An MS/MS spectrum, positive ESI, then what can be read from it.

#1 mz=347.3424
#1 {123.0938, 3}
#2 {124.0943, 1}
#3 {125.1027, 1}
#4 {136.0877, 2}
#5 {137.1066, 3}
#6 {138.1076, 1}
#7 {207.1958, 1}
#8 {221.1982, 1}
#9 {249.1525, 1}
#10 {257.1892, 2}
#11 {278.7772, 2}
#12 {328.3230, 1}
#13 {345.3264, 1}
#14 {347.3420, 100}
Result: Tentative composition C23H43N2+. This scan alone may not settle the call. Retention time: 588 s.

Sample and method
Species: Homo sapiens
Acquired on: maXis
Study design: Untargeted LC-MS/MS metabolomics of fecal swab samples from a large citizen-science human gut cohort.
Clinical group: unhealthy (not otherwise specified)
Extract: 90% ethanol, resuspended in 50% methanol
Material: feces
Study: AmericanGut3K dataset
